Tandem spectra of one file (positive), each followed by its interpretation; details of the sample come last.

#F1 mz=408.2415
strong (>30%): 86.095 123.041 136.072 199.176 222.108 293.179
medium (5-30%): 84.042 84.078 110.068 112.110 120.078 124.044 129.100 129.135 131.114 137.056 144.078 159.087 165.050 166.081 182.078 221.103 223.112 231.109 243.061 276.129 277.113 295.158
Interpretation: Small ions: 112.110 C7H14N+, 86.095 C5H12N+. Retention time: 187 s.

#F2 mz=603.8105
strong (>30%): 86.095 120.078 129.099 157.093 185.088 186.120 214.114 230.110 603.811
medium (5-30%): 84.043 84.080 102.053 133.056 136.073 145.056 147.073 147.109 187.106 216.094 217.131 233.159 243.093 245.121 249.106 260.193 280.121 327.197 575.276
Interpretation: Small ions: 102.053 C4H8NO2+, 86.095 C5H12N+, 84.080 C5H10N+. Retention time: 189 s.

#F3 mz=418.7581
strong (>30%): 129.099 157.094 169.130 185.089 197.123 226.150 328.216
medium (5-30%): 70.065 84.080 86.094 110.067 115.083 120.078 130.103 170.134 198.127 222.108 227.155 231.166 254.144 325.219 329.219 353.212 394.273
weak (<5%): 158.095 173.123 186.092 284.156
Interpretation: Small ions: 86.094 C5H12N+, 84.080 C5H10N+, 70.065 C4H8N+. Retention time: 188 s.

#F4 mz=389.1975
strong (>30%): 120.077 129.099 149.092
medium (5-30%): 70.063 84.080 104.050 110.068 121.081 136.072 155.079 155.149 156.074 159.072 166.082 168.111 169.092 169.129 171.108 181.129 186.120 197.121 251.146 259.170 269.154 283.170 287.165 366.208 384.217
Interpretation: Losses from the precursor: C8H13NO5 to 186.120. Small ions: 84.080 C5H10N+, 70.063 C4H8N+. Retention time: 192 s.

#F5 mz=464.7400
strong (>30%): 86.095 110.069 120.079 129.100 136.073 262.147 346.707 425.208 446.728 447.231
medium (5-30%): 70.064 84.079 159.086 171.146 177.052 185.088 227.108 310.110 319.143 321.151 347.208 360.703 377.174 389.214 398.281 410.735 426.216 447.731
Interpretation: Losses from the precursor: H2O to 446.728. Small ions: 86.095 C5H12N+, 84.079 C5H10N+, 70.064 C4H8N+. Retention time: 186 s.

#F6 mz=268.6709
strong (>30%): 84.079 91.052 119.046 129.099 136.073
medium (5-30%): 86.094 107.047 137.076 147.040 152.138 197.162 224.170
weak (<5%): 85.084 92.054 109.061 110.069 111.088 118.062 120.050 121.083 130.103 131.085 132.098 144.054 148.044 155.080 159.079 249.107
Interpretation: Not annotated. Retention time: 187 s.

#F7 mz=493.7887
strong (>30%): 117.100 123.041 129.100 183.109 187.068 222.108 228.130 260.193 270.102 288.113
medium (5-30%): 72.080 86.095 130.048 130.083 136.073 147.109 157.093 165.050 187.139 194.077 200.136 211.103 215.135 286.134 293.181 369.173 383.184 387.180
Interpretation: Small ions: 117.100 C5H13N2O+, 86.095 C5H12N+, 72.080 C4H10N+. Retention time: 189 s.

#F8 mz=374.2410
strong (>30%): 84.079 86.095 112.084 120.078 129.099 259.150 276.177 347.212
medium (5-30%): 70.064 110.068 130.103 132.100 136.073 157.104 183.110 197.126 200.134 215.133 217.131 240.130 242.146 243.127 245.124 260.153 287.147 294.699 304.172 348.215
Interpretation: Small ions: 86.095 C5H12N+, 84.079 C5H10N+, 70.064 C4H8N+. Retention time: 185 s.

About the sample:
Source: Solanum tuberosum
MS platform: maXis
Preparation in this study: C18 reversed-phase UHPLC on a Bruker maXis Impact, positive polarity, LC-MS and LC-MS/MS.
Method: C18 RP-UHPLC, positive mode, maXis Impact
Study: Food potato 2018
Accession: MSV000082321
